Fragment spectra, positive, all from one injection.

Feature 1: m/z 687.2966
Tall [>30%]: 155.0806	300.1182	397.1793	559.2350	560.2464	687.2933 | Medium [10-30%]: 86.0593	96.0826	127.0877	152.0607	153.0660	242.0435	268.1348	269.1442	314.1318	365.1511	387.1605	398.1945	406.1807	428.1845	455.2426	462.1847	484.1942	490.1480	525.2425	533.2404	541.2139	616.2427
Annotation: Neutral losses: C6H10O5 to 525.2425. Small ions: 153.0660 C7H9N2O2+, 86.0593 C4H8NO+. RT 1.0 min.

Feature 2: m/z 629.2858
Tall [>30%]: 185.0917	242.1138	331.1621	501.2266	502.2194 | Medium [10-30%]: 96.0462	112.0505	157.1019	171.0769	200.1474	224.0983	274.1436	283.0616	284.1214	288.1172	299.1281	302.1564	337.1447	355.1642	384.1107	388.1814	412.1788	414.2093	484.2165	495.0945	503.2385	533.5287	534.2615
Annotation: Small ions: 157.1019 C12H13+. RT 1.2 min.

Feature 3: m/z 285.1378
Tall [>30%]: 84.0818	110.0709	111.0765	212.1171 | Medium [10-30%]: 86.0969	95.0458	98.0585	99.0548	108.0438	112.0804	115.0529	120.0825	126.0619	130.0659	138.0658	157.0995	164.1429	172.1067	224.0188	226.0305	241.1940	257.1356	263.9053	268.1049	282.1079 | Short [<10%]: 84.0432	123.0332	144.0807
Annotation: Small ions: 164.1429 C11H18N+, 144.0807 C10H10N+, 138.0658 C6H8N3O+, 130.0659 C9H8N+, 110.0709 C5H8N3+, 99.0548 C4H7N2O+, 86.0969 C5H12N+. Possible markers: 110.0709 (histidine immonium), 86.0969 (leucine or isoleucine immonium). RT 1.9 min.

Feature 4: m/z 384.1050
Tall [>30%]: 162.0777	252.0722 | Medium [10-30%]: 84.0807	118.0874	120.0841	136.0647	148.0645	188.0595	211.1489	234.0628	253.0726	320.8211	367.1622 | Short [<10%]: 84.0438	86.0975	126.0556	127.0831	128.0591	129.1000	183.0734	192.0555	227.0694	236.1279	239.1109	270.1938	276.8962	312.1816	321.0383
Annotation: Small ions: 126.0556 C6H8NO2+, 84.0807 C5H10N+, 84.0438 C4H6NO+. RT 2.0 min.

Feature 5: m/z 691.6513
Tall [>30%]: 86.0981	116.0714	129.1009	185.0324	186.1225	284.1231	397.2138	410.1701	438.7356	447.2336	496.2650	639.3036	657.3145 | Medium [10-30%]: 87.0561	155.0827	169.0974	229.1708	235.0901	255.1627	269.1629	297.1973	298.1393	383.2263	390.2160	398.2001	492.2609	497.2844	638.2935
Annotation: Small ions: 116.0714 C5H10NO2+, 87.0561 C3H7N2O+. RT 2.8 min.

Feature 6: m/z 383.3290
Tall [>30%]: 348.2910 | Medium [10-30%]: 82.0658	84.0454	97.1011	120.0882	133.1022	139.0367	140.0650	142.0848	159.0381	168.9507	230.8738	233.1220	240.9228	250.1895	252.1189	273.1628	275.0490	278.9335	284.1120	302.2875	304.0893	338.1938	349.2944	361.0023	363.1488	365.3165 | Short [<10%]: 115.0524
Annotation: Ion formula probably C22H43N2O3+. This scan alone may not settle the call. RT 4.0 min.

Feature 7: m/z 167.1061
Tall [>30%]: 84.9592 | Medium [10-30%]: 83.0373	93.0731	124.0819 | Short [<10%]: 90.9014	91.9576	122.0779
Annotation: Ion formula probably C10H15O2+. This scan alone may not settle the call. Some main peaks are unassigned, so the spectrum may be mixed. RT 4.5 min.

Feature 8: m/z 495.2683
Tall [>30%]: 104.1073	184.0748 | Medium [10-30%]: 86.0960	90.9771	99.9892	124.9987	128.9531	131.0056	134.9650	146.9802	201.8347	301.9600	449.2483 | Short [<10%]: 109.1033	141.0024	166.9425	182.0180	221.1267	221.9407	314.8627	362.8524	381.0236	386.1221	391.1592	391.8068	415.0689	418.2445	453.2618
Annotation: Small ions: 104.1073 C5H14NO+, 86.0960 C5H12N+. Possible markers: 104.1073 (choline). RT 5.8 min.

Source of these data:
Mass spectrometer: maXis
Sample: method: polar C18 reverse phase, positive ESI, maXis Q-ToF; run type: medium control; time: 72 h anaerobic incubation; extract: methanol
Data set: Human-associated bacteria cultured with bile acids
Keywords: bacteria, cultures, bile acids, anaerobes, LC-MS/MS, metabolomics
